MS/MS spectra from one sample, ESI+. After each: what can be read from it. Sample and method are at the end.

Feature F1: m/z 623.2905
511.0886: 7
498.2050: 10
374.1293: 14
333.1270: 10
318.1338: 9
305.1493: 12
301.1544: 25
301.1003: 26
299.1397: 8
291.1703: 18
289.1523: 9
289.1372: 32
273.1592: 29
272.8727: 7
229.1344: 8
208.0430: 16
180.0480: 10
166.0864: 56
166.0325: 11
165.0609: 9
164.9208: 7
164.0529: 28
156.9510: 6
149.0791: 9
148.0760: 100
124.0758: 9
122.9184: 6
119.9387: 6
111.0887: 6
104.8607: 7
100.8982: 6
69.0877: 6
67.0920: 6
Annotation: Tentative composition C33H43N4O6S+. Estimated probability 0.66. RT = 4.0 min.
Annotated peaks: 498.2050 = C26H32N3O5S+ | 374.1293 = C19H22N2O4S+• | 318.1338 = C17H20NO5+ | 305.1493 = C16H21N2O4+ | 301.1003 = C16H17N2O2S+ | 291.1703 = C16H23N2O3+ | 289.1372 = C16H21N2OS+ | 273.1592 = C16H21N2O2+ | 229.1344 = C14H17N2O+ | 208.0430 = C10H10NO2S+ | 180.0480 = C9H10NOS+ | 166.0864 = C9H12NO2+ | 166.0325 = C8H8NOS+ | 164.0529 = C9H10NS+ | 148.0760 = C9H10NO+ | 124.0758 = C7H10NO+

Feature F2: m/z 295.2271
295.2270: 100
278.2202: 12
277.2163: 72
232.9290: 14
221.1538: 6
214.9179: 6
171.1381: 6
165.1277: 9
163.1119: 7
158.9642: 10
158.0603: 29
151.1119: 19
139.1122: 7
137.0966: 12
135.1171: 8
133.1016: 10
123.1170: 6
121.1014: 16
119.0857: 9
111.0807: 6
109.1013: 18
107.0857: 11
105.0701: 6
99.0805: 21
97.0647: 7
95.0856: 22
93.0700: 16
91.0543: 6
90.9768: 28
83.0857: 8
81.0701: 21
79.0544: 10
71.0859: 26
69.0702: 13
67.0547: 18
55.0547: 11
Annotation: Ion C18H31O3+, likely [M+H]+ of C18H30O3; structure open. Estimated probability 0.85. RT = 4.1 min.
Annotated peaks: 295.2270 = precursor | 277.2163 = C18H29O2+ (H2O lost) | 221.1538 = C14H21O2+ (C4H10O lost) | 171.1381 = C10H19O2+ | 165.1277 = C11H17O+ | 163.1119 = C11H15O+ | 151.1119 = C10H15O+ | 139.1122 = C9H15O+ | 137.0966 = C9H13O+ | 135.1171 = C10H15+ | 133.1016 = C10H13+ | 123.1170 = C9H15+ | 121.1014 = C9H13+ | 119.0857 = C9H11+ | 111.0807 = C7H11O+ | 109.1013 = C8H13+ | 107.0857 = C8H11+ | 105.0701 = C8H9+ | 99.0805 = C6H11O+ | 97.0647 = C6H9O+ | 95.0856 = C7H11+ | 93.0700 = C7H9+ | 91.0543 = C7H7+ | 83.0857 = C6H11+ | 81.0701 = C6H9+ | 79.0544 = C6H7+ | 71.0859 = C5H11+ | 69.0702 = C5H9+ | 67.0547 = C5H7+ | 55.0547 = C4H7+

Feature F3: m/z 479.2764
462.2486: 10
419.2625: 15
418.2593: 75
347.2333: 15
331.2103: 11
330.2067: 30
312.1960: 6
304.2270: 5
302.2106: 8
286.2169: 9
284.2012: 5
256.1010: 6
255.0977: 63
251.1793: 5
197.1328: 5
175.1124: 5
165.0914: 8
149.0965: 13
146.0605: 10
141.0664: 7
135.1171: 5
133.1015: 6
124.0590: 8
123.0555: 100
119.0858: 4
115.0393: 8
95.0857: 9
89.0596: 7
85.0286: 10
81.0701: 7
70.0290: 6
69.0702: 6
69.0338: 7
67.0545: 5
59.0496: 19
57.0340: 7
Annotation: Tentative composition C25H39N2O7+. Estimated probability 0.88. RT = 4.1 min.
Annotated peaks: 462.2486 = C25H36NO7+ (NH3 lost) | 418.2593 = C24H36NO5+ (CH3NO2 lost) | 347.2333 = C20H31N2O3+ | 330.2067 = C20H28NO3+ | 312.1960 = C20H26NO2+ | 304.2270 = C19H30NO2+ | 286.2169 = C19H28NO+ | 284.2012 = C19H26NO+ | 255.0977 = C11H15N2O5+ | 251.1793 = C19H23+ | 197.1328 = C15H17+ | 175.1124 = C12H15O+ | 165.0914 = C10H13O2+ | 149.0965 = C10H13O+ | 146.0605 = C9H8NO+ | 141.0664 = C6H9N2O2+ | 135.1171 = C10H15+ | 133.1015 = C10H13+ | 123.0555 = C6H7N2O+ | 119.0858 = C9H11+ | 115.0393 = C5H7O3+ | 95.0857 = C7H11+ | 85.0286 = C4H5O2+ | 81.0701 = C6H9+ | 70.0290 = C3H4NO+ | 69.0702 = C5H9+ | 69.0338 = C4H5O+ | 67.0545 = C5H7+ | 59.0496 = C3H7O+ | 57.0340 = C3H5O+

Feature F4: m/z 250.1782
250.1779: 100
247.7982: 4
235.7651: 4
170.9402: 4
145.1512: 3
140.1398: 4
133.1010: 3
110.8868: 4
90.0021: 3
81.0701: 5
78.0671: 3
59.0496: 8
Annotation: Composition C13H25NNaO2+; not identified further. Another ion of the same compound would help confirm this. RT = 4.1 min

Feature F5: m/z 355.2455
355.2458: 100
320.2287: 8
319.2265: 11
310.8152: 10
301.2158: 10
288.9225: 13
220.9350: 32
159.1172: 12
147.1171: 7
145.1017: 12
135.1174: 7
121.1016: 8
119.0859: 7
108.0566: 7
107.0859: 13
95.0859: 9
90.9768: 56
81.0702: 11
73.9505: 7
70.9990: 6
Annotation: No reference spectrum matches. No confident formula. By mass alone: 159.1172 C12H15+, 147.1171 C11H15+, 145.1017 C11H13+, 135.1174 C10H15+, 121.1016 C9H13+, 119.0859 C9H11+, 107.0859 C8H11+, 95.0859 C7H11+, 81.0702 C6H9+. RT = 4.0 min

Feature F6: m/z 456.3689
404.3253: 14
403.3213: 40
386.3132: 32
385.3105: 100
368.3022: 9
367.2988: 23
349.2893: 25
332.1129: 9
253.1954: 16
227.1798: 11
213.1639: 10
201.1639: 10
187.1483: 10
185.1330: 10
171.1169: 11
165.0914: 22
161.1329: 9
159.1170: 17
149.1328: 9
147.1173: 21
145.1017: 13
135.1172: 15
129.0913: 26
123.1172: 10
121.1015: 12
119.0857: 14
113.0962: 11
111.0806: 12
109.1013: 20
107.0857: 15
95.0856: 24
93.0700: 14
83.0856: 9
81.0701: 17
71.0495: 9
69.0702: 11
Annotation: Tentatively CC(O)C(O)CCC(C)C1CCC2C3C(O)CC4CC(O)CCC4(C)C3CC(O)C12C or a related isomer (C26H46O5, [M+NH4]+). Estimated probability 0.52. RT = 4.2 min.
Structure candidates for C26H46O5 [M+NH4]+, most likely first: CC(O)C(O)CCC(C)C1CCC2C3C(O)CC4CC(O)CCC4(C)C3CC(O)C12C (22%) | CC(CCC(O)CCO)C1CCC2C3C(O)CC4CC(O)CCC4(C)C3CC(O)C12C (13%) | none of these (65%)
Annotated peaks: 403.3213 = C26H43O3+ (2 H2O + NH3 lost) | 385.3105 = C26H41O2+ (H9NO3 lost) | 367.2988 = C26H39O+ (H11NO4 lost) | 227.1798 = C17H23+ | 213.1639 = C16H21+ | 201.1639 = C15H21+ | 187.1483 = C14H19+ | 185.1330 = C14H17+ | 171.1169 = C13H15+ | 165.0914 = C10H13O2+ | 161.1329 = C12H17+ | 159.1170 = C12H15+ | 149.1328 = C11H17+ | 147.1173 = C11H15+ | 145.1017 = C11H13+ | 135.1172 = C10H15+ | 129.0913 = C7H13O2+ | 123.1172 = C9H15+ | 121.1015 = C9H13+ | 119.0857 = C9H11+ | 113.0962 = C7H13O+ | 111.0806 = C7H11O+ | 109.1013 = C8H13+ | 107.0857 = C8H11+ | 95.0856 = C7H11+ | 93.0700 = C7H9+ | 83.0856 = C6H11+ | 81.0701 = C6H9+ | 71.0495 = C4H7O+ | 69.0702 = C5H9+

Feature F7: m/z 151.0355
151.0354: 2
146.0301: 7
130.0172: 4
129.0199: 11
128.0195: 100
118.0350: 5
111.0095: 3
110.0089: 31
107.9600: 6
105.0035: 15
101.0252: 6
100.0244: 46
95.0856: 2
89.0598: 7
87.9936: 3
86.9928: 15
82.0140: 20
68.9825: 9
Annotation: Probably not a sample metabolite as such: magnesium adduct ion, MgC5H7N2O2+. Estimated probability 0.79. RT = 4.0 min

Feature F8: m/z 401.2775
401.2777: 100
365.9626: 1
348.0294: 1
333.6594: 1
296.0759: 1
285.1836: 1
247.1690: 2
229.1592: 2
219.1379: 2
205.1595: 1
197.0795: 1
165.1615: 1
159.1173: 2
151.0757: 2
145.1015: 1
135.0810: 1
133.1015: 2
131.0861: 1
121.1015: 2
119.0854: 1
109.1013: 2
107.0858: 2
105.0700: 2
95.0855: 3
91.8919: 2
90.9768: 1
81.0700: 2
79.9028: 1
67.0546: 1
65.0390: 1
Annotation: Ion C22H38N2NaO3+, likely [M+Na]+ of C22H38N2O3; structure open. Another ion of the same compound would help confirm this. Estimated probability 0.84. RT = 4.0 min.
Annotated peaks: 401.2777 = precursor | 285.1836 = C17H26NaO2+ | 247.1690 = C16H23O2+ | 229.1592 = C16H21O+ | 219.1379 = C14H19O2+ | 205.1595 = C14H21O+ | 159.1173 = C12H15+ | 151.0757 = C9H11O2+ | 145.1015 = C11H13+ | 135.0810 = C9H11O+ | 133.1015 = C10H13+ | 131.0861 = C10H11+ | 121.1015 = C9H13+ | 119.0854 = C9H11+ | 109.1013 = C8H13+ | 107.0858 = C8H11+ | 105.0700 = C8H9+ | 95.0855 = C7H11+ | 81.0700 = C6H9+ | 67.0546 = C5H7+ | 65.0390 = C5H5+

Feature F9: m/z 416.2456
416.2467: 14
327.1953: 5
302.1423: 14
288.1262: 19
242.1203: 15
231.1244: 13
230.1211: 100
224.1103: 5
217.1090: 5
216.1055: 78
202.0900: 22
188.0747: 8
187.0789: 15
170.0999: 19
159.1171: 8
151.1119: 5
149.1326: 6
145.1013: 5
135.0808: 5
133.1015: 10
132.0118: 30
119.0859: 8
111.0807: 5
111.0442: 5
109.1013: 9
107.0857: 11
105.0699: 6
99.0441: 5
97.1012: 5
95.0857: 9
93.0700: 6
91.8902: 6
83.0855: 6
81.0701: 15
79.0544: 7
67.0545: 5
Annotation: Tentative composition C21H38NO5S+. This scan alone may not settle the call. Estimated probability 0.69. RT = 4.0 min.
Annotated peaks: 416.2467 = precursor | 302.1423 = C14H24NO4S+ | 288.1262 = C13H22NO4S+ | 230.1211 = C11H20NO2S+ | 224.1103 = C12H18NOS+ | 216.1055 = C10H18NO2S+ | 202.0900 = C9H16NO2S+ | 188.0747 = C8H14NO2S+ | 187.0789 = C9H15O2S+ | 170.0999 = C9H16NS+ | 159.1171 = C12H15+ | 151.1119 = C10H15O+ | 149.1326 = C11H17+ | 145.1013 = C11H13+ | 135.0808 = C9H11O+ | 133.1015 = C10H13+ | 132.0118 = C4H6NO2S+ | 119.0859 = C9H11+ | 111.0807 = C7H11O+ | 111.0442 = C6H7O2+ | 109.1013 = C8H13+ | 107.0857 = C8H11+ | 105.0699 = C8H9+ | 99.0441 = C5H7O2+ | 97.1012 = C7H13+ | 95.0857 = C7H11+ | 93.0700 = C7H9+ | 83.0855 = C6H11+ | 81.0701 = C6H9+ | 79.0544 = C6H7+ | 67.0545 = C5H7+

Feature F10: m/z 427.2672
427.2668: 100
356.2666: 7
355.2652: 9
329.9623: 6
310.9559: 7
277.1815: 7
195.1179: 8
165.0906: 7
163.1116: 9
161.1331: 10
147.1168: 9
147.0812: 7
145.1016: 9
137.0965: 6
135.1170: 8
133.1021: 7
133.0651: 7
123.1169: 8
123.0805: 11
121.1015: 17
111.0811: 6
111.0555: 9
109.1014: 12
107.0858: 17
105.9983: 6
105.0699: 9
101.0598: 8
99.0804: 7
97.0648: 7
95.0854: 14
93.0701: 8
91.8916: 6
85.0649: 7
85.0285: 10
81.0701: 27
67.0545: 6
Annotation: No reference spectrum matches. Candidate ion formulas, none certain: C19H35N6O5+ (95% of fragment height). By mass alone: 161.1331 C12H17+, 147.1168 C11H15+, 145.1016 C11H13+, 137.0965 C9H13O+, 135.1170 C10H15+, 133.1021 C10H13+, 123.1169 C9H15+, 123.0805 C8H11O+, 121.1015 C9H13+, 111.0811 C7H11O+, 111.0555 C5H7N2O+, 109.1014 C8H13+, 107.0858 C8H11+, 105.0699 C8H9+, 101.0598 C5H9O2+, 99.0804 C6H11O+, 97.0648 C6H9O+, 95.0854 C7H11+, 93.0701 C7H9+, 85.0649 C5H9O+, 85.0285 C4H5O2+, 81.0701 C6H9+, 67.0545 C5H7+. RT = 4.0 min

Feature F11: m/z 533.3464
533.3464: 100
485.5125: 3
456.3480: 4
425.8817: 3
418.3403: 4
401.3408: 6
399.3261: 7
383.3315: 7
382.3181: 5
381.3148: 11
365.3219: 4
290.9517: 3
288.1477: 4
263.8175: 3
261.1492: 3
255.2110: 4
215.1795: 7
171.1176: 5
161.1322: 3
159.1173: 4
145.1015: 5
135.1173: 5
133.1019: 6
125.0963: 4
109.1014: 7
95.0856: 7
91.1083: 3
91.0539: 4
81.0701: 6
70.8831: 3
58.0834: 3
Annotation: Ion C29H50NaO7+, likely [M+Na]+ of C29H50O7; structure open. Another ion of the same compound would help confirm this. Estimated probability 0.70. RT = 4.2 min.
Annotated peaks: 533.3464 = precursor | 399.3261 = C27H43O2+ | 383.3315 = C27H43O+ | 365.3219 = C27H41+ | 261.1492 = C16H21O3+ | 255.2110 = C19H27+ | 215.1795 = C16H23+ | 171.1176 = C13H15+ | 161.1322 = C12H17+ | 159.1173 = C12H15+ | 145.1015 = C11H13+ | 135.1173 = C10H15+ | 133.1019 = C10H13+ | 125.0963 = C8H13O+ | 109.1014 = C8H13+ | 95.0856 = C7H11+ | 91.0539 = C7H7+ | 81.0701 = C6H9+

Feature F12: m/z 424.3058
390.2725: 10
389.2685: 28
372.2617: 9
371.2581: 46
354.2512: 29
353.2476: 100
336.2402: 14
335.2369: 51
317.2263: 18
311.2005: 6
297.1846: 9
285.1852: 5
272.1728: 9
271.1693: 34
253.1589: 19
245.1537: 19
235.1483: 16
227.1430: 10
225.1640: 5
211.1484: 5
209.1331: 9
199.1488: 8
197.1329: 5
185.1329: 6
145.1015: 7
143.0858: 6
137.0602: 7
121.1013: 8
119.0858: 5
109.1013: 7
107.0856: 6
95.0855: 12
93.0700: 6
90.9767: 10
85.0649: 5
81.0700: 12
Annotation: Tentatively 7-Ketodeoxycholic acid, CC(CCC(=O)O)C1CCC2C3C(=O)CC4CC(O)CCC4(C)C3CC(O)C12C (C24H38O5, [M+NH4]+). Class: Steroids and steroid derivatives. Estimated probability 0.65. RT = 4.0 min.
Structure candidates for C24H38O5 [M+NH4]+, most likely first: 7-Ketodeoxycholic acid, CC(CCC(=O)O)C1CCC2C3C(=O)CC4CC(O)CCC4(C)C3CC(O)C12C (65%) | none of these (35%)
Annotated peaks: 389.2685 = C24H37O4+ (H2O + NH3 lost) | 371.2581 = C24H35O3+ (2 H2O + NH3 lost) | 353.2476 = C24H33O2+ (H9NO3 lost) | 335.2369 = C24H31O+ (H11NO4 lost) | 311.2005 = C21H27O2+ | 227.1430 = C16H19O+ | 225.1640 = C17H21+ | 211.1484 = C16H19+ | 209.1331 = C16H17+ | 199.1488 = C15H19+ | 197.1329 = C15H17+ | 185.1329 = C14H17+ | 145.1015 = C11H13+ | 143.0858 = C11H11+ | 137.0602 = C8H9O2+ | 121.1013 = C9H13+ | 119.0858 = C9H11+ | 109.1013 = C8H13+ | 107.0856 = C8H11+ | 95.0855 = C7H11+ | 93.0700 = C7H9+ | 85.0649 = C5H9O+ | 81.0700 = C6H9+

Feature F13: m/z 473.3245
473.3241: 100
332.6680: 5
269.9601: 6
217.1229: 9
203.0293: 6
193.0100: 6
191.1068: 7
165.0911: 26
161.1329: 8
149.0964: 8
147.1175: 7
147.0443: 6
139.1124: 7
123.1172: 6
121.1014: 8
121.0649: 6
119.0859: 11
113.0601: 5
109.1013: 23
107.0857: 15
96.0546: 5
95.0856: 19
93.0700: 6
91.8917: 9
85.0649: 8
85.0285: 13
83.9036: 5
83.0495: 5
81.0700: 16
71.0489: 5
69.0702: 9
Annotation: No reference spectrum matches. Candidate ion formulas, none certain: C27H46NaO5+ (95% of fragment height). By mass alone: 161.1329 C12H17+, 149.0964 C10H13O+, 147.1175 C11H15+, 139.1124 C9H15O+, 123.1172 C9H15+, 121.1014 C9H13+, 121.0649 C8H9O+, 119.0859 C9H11+, 113.0601 C6H9O2+, 109.1013 C8H13+, 107.0857 C8H11+, 95.0856 C7H11+, 93.0700 C7H9+, 85.0649 C5H9O+, 85.0285 C4H5O2+, 83.0495 C5H7O+, 81.0700 C6H9+, 69.0702 C5H9+. RT = 4.0 min

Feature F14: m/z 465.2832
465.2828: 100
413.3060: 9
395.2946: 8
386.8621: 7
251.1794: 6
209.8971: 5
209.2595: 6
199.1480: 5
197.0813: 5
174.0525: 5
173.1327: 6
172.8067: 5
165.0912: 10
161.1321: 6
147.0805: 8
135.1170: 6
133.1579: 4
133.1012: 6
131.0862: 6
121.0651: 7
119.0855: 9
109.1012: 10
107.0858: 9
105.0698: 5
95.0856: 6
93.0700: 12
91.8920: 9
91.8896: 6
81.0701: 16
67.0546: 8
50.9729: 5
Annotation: Tentative composition C24H42NaO7+. Another ion of the same compound would help confirm this. Estimated probability 0.57. RT = 4.0 min.
Annotated peaks: 465.2828 = precursor | 251.1794 = C19H23+ | 199.1480 = C15H19+ | 197.0813 = C10H13O4+ | 173.1327 = C13H17+ | 165.0912 = C10H13O2+ | 161.1321 = C12H17+ | 147.0805 = C10H11O+ | 135.1170 = C10H15+ | 133.1012 = C10H13+ | 131.0862 = C10H11+ | 121.0651 = C8H9O+ | 119.0855 = C9H11+ | 109.1012 = C8H13+ | 107.0858 = C8H11+ | 105.0698 = C8H9+ | 95.0856 = C7H11+ | 93.0700 = C7H9+ | 81.0701 = C6H9+ | 67.0546 = C5H7+

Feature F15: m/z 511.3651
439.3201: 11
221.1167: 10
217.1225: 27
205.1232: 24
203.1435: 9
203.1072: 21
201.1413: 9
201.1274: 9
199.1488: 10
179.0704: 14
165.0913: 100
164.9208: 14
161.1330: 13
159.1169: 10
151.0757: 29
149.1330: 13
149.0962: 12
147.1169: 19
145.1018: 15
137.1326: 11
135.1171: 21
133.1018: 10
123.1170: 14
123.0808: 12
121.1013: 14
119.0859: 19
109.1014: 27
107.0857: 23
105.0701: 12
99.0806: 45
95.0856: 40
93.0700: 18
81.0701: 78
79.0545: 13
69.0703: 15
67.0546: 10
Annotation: Ion C29H51O7+, likely [M+H]+ of C29H50O7; structure open. Estimated probability 0.75. RT = 4.1 min.
Structure candidates for C29H50O7 [M+H]+, most likely first: CC1=C(C)C(=O)C(CCC(C)(O)CCCC(C)(O)CCCC(C)(O)CCC(O)C(C)(C)O)=C(C)C1=O (in silico) (12%) | none of these (88%)
Annotated peaks: 439.3201 = C29H43O3+ (H8O4 lost) | 221.1167 = C13H17O3+ | 217.1225 = C14H17O2+ | 205.1232 = C13H17O2+ | 203.1435 = C14H19O+ | 203.1072 = C13H15O2+ | 201.1274 = C14H17O+ | 199.1488 = C15H19+ | 179.0704 = C10H11O3+ | 165.0913 = C10H13O2+ | 161.1330 = C12H17+ | 159.1169 = C12H15+ | 151.0757 = C9H11O2+ | 149.1330 = C11H17+ | 149.0962 = C10H13O+ | 147.1169 = C11H15+ | 145.1018 = C11H13+ | 137.1326 = C10H17+ | 135.1171 = C10H15+ | 133.1018 = C10H13+ | 123.1170 = C9H15+ | 123.0808 = C8H11O+ | 121.1013 = C9H13+ | 119.0859 = C9H11+ | 109.1014 = C8H13+ | 107.0857 = C8H11+ | 105.0701 = C8H9+ | 99.0806 = C6H11O+ | 95.0856 = C7H11+ | 93.0700 = C7H9+ | 81.0701 = C6H9+ | 79.0545 = C6H7+ | 69.0703 = C5H9+ | 67.0546 = C5H7+

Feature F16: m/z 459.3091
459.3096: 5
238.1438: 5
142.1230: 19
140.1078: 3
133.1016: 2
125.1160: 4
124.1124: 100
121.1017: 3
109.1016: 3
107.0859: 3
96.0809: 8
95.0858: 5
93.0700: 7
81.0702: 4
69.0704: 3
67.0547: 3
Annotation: Composition C26H44NaO5+; not identified further. Another ion of the same compound would help confirm this. Much of the strong signal is not assigned to this ion. RT = 4.0 min

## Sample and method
Species: Homo sapiens
Acquired on: Q Exactive
Study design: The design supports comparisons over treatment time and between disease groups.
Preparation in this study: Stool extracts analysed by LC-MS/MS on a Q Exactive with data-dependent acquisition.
Time: week 2
Material: feces
Clinical group: Crohn's disease
Title: Untargeted Metabolomics Samples UCSD
Keywords: untargeted metabolomics, LCMS
Repository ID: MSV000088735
